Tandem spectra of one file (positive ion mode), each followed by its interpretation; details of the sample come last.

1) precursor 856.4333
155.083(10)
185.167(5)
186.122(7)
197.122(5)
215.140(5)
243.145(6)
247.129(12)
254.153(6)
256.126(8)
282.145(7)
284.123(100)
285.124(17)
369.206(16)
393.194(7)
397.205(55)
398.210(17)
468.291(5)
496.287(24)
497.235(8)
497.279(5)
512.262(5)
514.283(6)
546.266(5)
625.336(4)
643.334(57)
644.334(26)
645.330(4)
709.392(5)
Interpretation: C37H62N9O14+; most likely C37H61N9O14 as [M+H]+. No structure assigned. Class: Carboxylic acids and derivatives. Elutes at 2.8 min.
Chance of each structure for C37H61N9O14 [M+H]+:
CCC(C)C(NC(=O)C(CCC(=O)O)NC(=O)CNC(=O)C1CCCN1C(=O)C(NC(=O)C(N)CC(N)=O)C(C)C)C(=O)NC(C(=O)NC(CCC(=O)O)C(=O)O)C(C)C (in silico), p=0.07
CC(C)CC(NC(=O)C(CCC(=O)O)NC(=O)CNC(=O)C1CCCN1C(=O)C(NC(=O)C(N)CC(N)=O)C(C)C)C(=O)NC(C(=O)NC(CCC(=O)O)C(=O)O)C(C)C (in silico), p=0.04
none of these, p=0.89
Fragment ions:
155.083 = C7H11N2O2+
185.167 = C10H21N2O+
215.140 = C10H19N2O3+
243.145 = C10H19N4O3+

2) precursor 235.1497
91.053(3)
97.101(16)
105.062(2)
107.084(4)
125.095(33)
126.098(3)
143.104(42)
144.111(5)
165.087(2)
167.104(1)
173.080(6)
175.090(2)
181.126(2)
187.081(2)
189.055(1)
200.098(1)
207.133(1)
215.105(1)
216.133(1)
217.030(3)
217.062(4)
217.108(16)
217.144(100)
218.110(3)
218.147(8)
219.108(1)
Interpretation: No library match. Formula: undetermined. By mass alone: 97.101 C7H13+. Elutes at 2.9 min.

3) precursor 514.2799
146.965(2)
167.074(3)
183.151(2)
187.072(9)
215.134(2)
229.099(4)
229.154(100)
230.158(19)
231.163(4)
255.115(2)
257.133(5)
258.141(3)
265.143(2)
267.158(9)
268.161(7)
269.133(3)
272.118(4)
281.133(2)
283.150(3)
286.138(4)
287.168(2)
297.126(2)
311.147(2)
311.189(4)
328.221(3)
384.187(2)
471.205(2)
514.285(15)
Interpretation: Tentative composition C23H40N5O8+. This ion alone may not settle the call. Elutes at 2.9 min.
Fragment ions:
187.072 = C7H11N2O4+
229.154 = C11H21N2O3+
268.161 = C8H22N5O5+
514.285 = C23H40N5O8+ precursor

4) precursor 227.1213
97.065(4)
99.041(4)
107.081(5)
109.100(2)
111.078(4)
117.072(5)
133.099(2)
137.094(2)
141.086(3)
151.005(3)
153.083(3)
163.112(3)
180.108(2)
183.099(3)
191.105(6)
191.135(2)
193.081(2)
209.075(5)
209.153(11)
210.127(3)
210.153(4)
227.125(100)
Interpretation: Composition C10H20NaO4+; not identified further. This ion alone may not settle the call. Elutes at 2.9 min.

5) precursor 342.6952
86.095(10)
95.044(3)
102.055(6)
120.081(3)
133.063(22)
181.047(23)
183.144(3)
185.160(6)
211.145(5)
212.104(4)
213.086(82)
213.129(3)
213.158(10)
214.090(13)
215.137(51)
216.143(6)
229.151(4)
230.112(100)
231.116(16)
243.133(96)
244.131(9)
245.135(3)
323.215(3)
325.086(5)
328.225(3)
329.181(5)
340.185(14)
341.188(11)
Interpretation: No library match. Formula: undetermined. By mass alone: 102.055 C4H8NO2+, 86.095 C5H12N+. Elutes at 3.0 min.

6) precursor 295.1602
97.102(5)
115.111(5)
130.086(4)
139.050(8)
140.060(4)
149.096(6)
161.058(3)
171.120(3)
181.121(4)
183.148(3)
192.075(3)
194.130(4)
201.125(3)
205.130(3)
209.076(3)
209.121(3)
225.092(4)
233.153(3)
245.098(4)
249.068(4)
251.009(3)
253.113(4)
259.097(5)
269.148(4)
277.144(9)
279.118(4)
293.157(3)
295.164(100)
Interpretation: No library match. Formula: undetermined. By mass alone: 97.102 C7H13+. Elutes at 3.1 min.

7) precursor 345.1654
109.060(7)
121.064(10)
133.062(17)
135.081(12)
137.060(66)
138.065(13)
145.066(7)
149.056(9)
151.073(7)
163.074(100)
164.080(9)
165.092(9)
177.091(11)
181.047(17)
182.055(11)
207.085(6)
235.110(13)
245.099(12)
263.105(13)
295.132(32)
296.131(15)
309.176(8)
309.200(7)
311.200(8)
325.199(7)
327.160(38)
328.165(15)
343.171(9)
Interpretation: Tentatively Secoisolariciresinol, COc1cc(CC(CO)C(CO)Cc2ccc(O)c(OC)c2)ccc1O (C20H26O6, [M+H-H2O]+). Elutes at 3.1 min.
Chance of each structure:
Secoisolariciresinol, COc1cc(CC(CO)C(CO)Cc2ccc(O)c(OC)c2)ccc1O as [M+H-H2O]+, p=0.56
3,4-Divanillyltetrahydrofuran, COc1cc(CC2COCC2Cc2ccc(O)c(OC)c2)ccc1O as [M+H]+, p=0.20
none of these, p=0.24
Fragment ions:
121.064 = C8H9O+
135.081 = C9H11O+
137.060 = C8H9O2+
145.066 = C10H9O+
165.092 = C10H13O2+
177.091 = C11H13O2+
235.110 = C17H15O+
263.105 = C18H15O2+
295.132 = C19H19O3+
327.160 = C20H23O4+

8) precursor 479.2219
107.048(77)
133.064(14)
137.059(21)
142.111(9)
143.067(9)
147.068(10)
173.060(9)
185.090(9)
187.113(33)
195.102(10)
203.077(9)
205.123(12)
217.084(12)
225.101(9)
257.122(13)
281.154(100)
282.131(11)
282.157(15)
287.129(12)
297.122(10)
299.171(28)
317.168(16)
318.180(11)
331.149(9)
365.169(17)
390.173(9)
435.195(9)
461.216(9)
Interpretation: Tentative composition C25H35O9+. Elutes at 3.3 min.
Chance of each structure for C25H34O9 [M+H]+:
OCC1OC(OC(CCc2ccc(O)cc2)CC(O)CCc2ccc(O)cc2)C(O)C(O)C1O, p=0.39
OCC1OC(OC(CCc2ccc(O)cc2)C(O)CCCc2ccc(O)cc2)C(O)C(O)C1O, p=0.07
OCC1OC(OC(CCCCc2ccc(O)c(O)c2)CCc2ccc(O)cc2)C(O)C(O)C1O, p=0.04
none of these, p=0.50
Fragment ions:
107.048 = C7H7O+
133.064 = C9H9O+
137.059 = C8H9O2+
173.060 = C11H9O2+
187.113 = C13H15O+
195.102 = C11H15O3+
205.123 = C13H17O2+
257.122 = C9H21O8+
281.154 = C19H21O2+
287.129 = C17H19O4+
299.171 = C12H27O8+
461.216 = C25H33O8+

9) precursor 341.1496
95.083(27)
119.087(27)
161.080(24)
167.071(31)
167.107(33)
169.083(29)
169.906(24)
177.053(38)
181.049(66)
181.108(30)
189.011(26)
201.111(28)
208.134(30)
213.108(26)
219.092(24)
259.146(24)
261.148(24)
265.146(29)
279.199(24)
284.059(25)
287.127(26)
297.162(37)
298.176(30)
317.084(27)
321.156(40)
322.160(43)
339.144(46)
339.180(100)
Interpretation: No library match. Formula: undetermined. Losses from the precursor: CO2 to 297.162. Elutes at 3.4 min.

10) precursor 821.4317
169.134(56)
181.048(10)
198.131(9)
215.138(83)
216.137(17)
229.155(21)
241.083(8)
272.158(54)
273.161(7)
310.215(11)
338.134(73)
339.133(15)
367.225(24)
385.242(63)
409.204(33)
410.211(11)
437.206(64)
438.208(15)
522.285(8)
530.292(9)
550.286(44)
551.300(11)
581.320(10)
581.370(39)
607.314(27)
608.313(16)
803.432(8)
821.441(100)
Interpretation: C38H61N8O12+; most likely C38H60N8O12 as [M+H]+. No structure assigned. Elutes at 3.4 min.
Chance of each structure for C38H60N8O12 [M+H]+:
CC(C)CC(NC(=O)C(NC(=O)C1CCCN1C(=O)C(CCC(=O)O)NC(=O)C1CCC(=O)N1)C(C)C)C(=O)NCC(=O)N1CCCC1C(=O)NC(C(=O)O)C(C)C (in silico), p=0.20
none of these, p=0.80
Fragment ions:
169.134 = C9H17N2O+
272.158 = C7H22N5O6+
803.432 = C38H59N8O11+
821.441 = C38H61N8O12+ precursor

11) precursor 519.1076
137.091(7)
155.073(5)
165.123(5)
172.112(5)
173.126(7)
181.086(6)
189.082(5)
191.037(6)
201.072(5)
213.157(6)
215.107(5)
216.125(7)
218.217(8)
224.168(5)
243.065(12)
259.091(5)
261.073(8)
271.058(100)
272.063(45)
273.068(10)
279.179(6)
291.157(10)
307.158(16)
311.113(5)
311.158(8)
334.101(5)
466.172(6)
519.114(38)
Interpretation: Tentative composition C24H23O13+. Elutes at 3.5 min.

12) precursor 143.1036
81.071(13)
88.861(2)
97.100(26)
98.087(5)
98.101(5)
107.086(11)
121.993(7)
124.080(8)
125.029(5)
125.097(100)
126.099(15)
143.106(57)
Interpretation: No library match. Formula: undetermined. Losses from the precursor: CH2O2 to 97.100. Elutes at 3.5 min.

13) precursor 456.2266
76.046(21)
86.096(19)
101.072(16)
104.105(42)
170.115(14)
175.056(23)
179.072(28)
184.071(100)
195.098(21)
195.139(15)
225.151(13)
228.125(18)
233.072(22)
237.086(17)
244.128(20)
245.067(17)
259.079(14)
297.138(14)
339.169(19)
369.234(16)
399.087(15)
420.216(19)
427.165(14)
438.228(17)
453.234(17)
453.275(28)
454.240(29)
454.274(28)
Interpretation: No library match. Formula: undetermined. By mass alone: 101.072 C4H9N2O+, 86.096 C5H12N+. Elutes at 3.6 min.

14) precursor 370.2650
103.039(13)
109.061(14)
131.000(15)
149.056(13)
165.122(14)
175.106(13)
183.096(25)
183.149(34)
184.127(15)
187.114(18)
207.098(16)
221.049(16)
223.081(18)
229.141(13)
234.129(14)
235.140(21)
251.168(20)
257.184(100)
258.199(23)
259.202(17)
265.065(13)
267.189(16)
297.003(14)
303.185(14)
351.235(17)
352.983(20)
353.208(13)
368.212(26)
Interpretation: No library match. Formula: undetermined. By mass alone: 165.122 C6H17N2O3+, 103.039 C4H7O3+. Elutes at 3.6 min.

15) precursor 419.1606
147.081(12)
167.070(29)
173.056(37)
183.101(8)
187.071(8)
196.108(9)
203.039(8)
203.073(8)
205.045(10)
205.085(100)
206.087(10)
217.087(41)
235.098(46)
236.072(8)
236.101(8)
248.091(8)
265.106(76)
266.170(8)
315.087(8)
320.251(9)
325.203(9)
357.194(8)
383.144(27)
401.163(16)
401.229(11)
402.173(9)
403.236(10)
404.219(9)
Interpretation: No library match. Candidate ion formulas, none certain: C21H27N2O5S+ (78% of fragment height). Losses from the precursor: 2 H2O to 383.144. Elutes at 3.8 min.

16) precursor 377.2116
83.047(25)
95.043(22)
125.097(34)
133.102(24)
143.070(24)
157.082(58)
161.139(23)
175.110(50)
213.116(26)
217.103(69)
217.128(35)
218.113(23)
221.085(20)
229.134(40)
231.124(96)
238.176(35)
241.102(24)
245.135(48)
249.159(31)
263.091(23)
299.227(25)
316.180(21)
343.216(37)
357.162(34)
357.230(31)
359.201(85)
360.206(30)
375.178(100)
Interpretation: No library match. Formula: undetermined. By mass alone: 161.139 C6H17N4O+, 133.102 C10H13+. Elutes at 3.8 min.

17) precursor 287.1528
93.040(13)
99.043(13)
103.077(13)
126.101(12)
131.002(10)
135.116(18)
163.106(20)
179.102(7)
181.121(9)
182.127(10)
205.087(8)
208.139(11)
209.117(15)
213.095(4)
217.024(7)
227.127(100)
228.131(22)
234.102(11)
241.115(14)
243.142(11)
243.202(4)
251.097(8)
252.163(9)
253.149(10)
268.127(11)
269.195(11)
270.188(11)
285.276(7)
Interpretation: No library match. Formula: undetermined. Losses from the precursor: C2H6O to 241.115. By mass alone: 103.077 C5H11O2+. Elutes at 3.8 min.

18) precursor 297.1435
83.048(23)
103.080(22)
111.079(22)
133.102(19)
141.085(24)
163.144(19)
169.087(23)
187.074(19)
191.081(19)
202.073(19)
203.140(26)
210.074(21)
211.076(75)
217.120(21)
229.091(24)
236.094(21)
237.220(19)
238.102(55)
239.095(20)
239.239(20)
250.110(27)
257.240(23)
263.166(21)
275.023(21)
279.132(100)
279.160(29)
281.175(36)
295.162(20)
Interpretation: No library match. Formula: undetermined. By mass alone: 133.102 C10H13+. Elutes at 4.0 min.

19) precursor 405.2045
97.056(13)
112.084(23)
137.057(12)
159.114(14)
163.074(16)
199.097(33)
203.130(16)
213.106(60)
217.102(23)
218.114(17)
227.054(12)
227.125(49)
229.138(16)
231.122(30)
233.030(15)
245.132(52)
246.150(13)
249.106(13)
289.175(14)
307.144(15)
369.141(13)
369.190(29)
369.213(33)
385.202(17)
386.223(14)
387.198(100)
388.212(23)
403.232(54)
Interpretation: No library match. Formula: undetermined. Losses from the precursor: H2O to 387.198, HF to 385.202, 2 H2O to 369.190. Elutes at 4.0 min.

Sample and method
Source: Mus musculus
Instrument: maXis
Preparation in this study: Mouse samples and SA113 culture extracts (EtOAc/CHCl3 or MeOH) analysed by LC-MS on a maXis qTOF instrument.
This injection: group: G1
Data set: Staphylococcus aureus SA113 - Mice atopic dermatitis experiments
Keywords: atopic dermatitis, Staphylococcus aureus
Accession: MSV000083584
